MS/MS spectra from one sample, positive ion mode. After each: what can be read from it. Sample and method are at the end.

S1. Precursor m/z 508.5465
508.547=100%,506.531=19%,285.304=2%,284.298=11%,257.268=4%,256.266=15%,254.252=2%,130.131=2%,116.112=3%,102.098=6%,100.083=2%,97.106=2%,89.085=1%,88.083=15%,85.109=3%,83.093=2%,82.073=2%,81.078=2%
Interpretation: Ion formula probably C34H70NO+. A better scan would help confirm this. RT = 7.3 min

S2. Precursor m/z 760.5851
760.589=3% (C42H83NO8P+ precursor),185.080=7%,184.078=100% (C12H10NO+),146.988=1%,125.006=17%,104.113=2%,87.106=1%,86.104=22%,81.077=1%
Interpretation: Likely the lipid PC 34:1 (C42H82NO8P, [M+H]+). A better scan would help confirm this. Confidence 0.82. RT = 7.3 min

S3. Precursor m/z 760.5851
760.584=2% (C42H83NO8P+ precursor),185.080=6%,184.077=100% (C12H10NO+),146.989=2%,125.005=16%,104.114=2%,95.092=1%,87.106=2%,86.103=21%
Interpretation: Likely the lipid PC 34:1 (C42H82NO8P, [M+H]+). A better scan would help confirm this. Confidence 0.81. RT = 7.4 min

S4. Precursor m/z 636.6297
619.619=5%,618.614=10%,328.319=6%,311.316=6%,310.311=18% (C20H40NO+),268.306=7%,268.268=20%,265.275=13%,264.272=57% (C18H34N+),251.259=18%,250.256=100% (C17H32N+),238.256=9% (C16H32N+),236.239=5% (C16H30N+),96.087=16%,84.088=7%,82.072=23%,81.077=6%,79.061=13%
Interpretation: Ion C41H82NO3+, likely [M+H]+ of C41H81NO3; structure open. Confidence 0.87. RT = 7.4 min

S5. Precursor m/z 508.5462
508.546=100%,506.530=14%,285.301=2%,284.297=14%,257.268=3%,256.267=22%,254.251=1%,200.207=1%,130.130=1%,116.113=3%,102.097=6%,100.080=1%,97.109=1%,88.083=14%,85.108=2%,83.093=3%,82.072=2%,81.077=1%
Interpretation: Ion C34H70NO+, likely [M+H]+ of C34H69NO; structure open. RT = 7.4 min

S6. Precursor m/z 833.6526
833.657=8% (C47H91N2NaO6P+ precursor),776.578=4%,775.567=3%,774.576=14% (C44H82NNaO6P+ (loss of C3H9N)),651.585=6%,651.533=4%,650.582=8%,650.536=3%,649.509=3%,264.274=5%,185.082=5%,184.078=100%,146.987=30%,125.006=19%,91.061=3%,87.050=3%,86.104=42%,83.093=4%
Interpretation: Ion formula probably C47H91N2NaO6P+. Confidence 0.54. RT = 7.4 min

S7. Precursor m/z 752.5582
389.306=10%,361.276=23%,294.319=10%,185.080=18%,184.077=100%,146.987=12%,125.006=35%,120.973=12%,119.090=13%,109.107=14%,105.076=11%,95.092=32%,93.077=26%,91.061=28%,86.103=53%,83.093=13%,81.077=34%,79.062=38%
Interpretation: Ion formula probably C43H79NO7P+. RT = 7.4 min

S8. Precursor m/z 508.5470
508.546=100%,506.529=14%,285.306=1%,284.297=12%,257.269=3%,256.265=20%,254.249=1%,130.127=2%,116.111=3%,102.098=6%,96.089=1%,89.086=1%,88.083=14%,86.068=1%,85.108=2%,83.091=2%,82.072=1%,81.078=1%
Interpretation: Ion C34H70NO+, likely [M+H]+ of C34H69NO; structure open. RT = 7.4 min

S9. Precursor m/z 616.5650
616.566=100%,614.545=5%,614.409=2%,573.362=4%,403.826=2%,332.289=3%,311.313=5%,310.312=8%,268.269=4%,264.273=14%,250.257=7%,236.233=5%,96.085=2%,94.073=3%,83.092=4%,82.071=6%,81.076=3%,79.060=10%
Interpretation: Ion formula C38H75NNaO3+; adduct and structure open. Another ion of the same compound would help confirm this. RT = 7.4 min

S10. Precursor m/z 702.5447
383.143=6%,364.264=6%,339.291=24% (C21H39O3+),327.079=9%,266.286=18% (C18H36N+),265.253=6% (C18H33O+),185.077=5%,184.077=100% (C12H10NO+),125.006=26%,109.107=7%,107.091=6%,95.092=8%,91.061=5%,86.103=23%,85.109=8%,83.093=11%,81.078=10%,79.061=9%
Interpretation: Ion C39H77NO7P+, likely [M+H]+ of C39H76NO7P; structure open. Class: Glycerophospholipids. Confidence 0.81. RT = 7.4 min

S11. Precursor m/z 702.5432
495.258=4%,364.260=5% (C18H39NO4P+),340.290=9%,339.291=28% (C21H39O3+),337.275=12% (C21H37O3+),308.300=5%,266.285=6% (C18H36N+),184.077=100% (C12H10NO+),135.121=7%,125.005=16%,107.093=6%,104.115=5%,97.110=6%,95.093=13%,87.110=4%,86.104=19%,83.094=12%,81.077=8%
Interpretation: Ion C39H77NO7P+, likely [M+H]+ of C39H76NO7P; structure open. Confidence 0.83. RT = 7.5 min

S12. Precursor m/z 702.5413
699.752=4%,561.524=5% (C37H69O3+),495.268=6%,340.297=5%,339.290=24% (C21H39O3+),338.279=6%,327.086=4%,313.276=5% (C19H37O3+),266.285=4% (C18H36N+),185.080=5%,184.077=100% (C12H10NO+),125.005=24%,93.078=6%,87.052=5%,86.104=16%,83.094=6%,81.076=10%,79.062=7%
Interpretation: Ion C39H77NO7P+, likely [M+H]+ of C39H76NO7P; structure open. Class: Glycerophospholipids. Confidence 0.77. RT = 7.5 min

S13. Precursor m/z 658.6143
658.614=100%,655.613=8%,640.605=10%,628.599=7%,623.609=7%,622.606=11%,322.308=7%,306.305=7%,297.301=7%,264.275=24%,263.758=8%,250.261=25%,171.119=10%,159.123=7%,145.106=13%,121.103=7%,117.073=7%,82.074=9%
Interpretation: Ion formula probably C41H81NNaO3+. Another ion of the same compound would help confirm this. RT = 7.5 min

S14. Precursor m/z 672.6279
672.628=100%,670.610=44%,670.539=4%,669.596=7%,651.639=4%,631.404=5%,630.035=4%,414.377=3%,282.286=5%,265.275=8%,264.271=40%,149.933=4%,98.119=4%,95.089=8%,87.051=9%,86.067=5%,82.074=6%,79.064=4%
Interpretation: Ion formula C42H83NNaO3+; adduct and structure open. Another ion of the same compound would help confirm this. RT = 7.6 min

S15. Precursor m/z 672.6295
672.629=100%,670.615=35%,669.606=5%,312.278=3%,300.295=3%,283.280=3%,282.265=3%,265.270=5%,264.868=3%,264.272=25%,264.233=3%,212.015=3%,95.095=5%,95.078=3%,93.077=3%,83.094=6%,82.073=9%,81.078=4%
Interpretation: Ion formula probably C42H83NNaO3+. Another ion of the same compound would help confirm this. RT = 7.6 min

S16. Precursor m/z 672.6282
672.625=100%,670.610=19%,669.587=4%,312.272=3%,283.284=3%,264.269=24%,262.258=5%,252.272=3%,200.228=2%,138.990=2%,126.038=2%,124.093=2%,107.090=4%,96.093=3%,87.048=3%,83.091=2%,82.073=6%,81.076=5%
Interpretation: Ion formula probably C42H83NNaO3+. Another ion of the same compound would help confirm this. RT = 7.7 min

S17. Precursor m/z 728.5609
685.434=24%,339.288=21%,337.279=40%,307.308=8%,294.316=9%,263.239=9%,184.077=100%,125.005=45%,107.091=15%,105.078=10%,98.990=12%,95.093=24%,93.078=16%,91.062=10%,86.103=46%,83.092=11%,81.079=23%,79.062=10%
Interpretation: Ion C41H79NO7P+, likely [M+H]+ of C41H78NO7P; structure open. RT = 7.7 min

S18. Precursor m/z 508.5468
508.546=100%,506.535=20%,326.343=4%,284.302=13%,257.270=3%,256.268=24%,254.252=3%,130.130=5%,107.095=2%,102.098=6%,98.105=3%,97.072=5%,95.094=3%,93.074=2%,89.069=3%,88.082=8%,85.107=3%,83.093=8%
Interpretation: Ion formula probably C34H70NO+. A better scan would help confirm this. RT = 7.7 min

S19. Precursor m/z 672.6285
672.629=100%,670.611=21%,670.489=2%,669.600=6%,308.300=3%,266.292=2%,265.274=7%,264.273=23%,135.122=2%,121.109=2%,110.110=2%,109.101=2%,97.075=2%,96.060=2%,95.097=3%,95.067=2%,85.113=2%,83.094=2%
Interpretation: Ion formula probably C42H83NNaO3+. Another ion of the same compound would help confirm this. RT = 7.7 min

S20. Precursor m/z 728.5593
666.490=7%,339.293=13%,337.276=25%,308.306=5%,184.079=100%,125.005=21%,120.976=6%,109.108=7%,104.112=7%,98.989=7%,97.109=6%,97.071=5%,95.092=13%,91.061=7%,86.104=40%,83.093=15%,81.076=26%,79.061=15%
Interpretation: Ion formula probably C41H79NO7P+. Much of the strong signal is not assigned to this ion. RT = 7.7 min

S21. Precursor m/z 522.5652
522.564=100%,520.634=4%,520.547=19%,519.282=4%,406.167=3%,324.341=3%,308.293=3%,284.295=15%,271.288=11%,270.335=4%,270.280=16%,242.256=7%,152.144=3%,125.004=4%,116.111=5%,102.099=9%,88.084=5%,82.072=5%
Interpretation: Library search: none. Ranked ion formulas (unconfirmed): C35H72NO+ 0.13. RT = 7.7 min

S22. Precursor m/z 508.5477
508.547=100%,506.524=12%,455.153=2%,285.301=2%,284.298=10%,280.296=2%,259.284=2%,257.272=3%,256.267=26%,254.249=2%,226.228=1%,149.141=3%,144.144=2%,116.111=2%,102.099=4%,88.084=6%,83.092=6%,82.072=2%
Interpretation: Ion C34H70NO+, likely [M+H]+ of C34H69NO; structure open. RT = 7.7 min

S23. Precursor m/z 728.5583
728.566=8% (C41H79NO7P+ precursor),685.456=6%,339.294=11%,337.274=28% (C21H37O3+),294.314=8%,184.078=100% (C12H10NO+),125.005=18%,120.971=9%,109.109=7%,107.091=7%,97.105=10%,95.093=16%,93.077=12%,91.061=7%,86.103=14%,83.093=9%,81.077=23%,79.064=11%
Interpretation: Ion C41H79NO7P+, likely [M+H]+ of C41H78NO7P; structure open. Class: Glycerophospholipids. Confidence 0.75. RT = 7.7 min

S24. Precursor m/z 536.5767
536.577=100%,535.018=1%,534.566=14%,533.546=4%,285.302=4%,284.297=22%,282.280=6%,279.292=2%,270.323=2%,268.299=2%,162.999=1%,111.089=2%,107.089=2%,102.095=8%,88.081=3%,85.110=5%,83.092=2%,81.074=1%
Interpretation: Tentatively N-octadecyloctadecanamide, CCCCCCCCCCCCCCCCCCNC(=O)CCCCCCCCCCCCCCCCC or a related isomer (C36H73NO, [M+H]+). RT = 7.7 min

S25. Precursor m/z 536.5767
536.577=100% (C36H74NO+ precursor),534.558=7%,534.494=3%,533.552=2%,464.711=2%,392.382=2%,354.375=4% (C23H48NO+),285.297=2%,284.298=37% (C18H38NO+),283.289=2%,282.283=6% (C18H36NO+),186.190=2%,173.975=2%,172.170=2% (C10H22NO+),99.123=3%,96.096=2%,88.082=10%,85.110=3%
Interpretation: Ion C36H74NO+, likely [M+H]+ of C36H73NO; structure open. Confidence 0.75. RT = 7.8 min.
Chance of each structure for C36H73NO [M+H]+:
  N-octadecyloctadecanamide, CCCCCCCCCCCCCCCCCCNC(=O)CCCCCCCCCCCCCCCCC, p=0.38
  something else, p=0.62

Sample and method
Organism or sample type: Mus musculus
Mass spectrometer: impact
Treatment: Leishmania major infection
Material: ear tissue, lesion site or matched center
Extract: organic (dichloromethane:methanol 3:1)
Time: 8 weeks post-infection
Project: Leishmania major ear infection Apr 2017
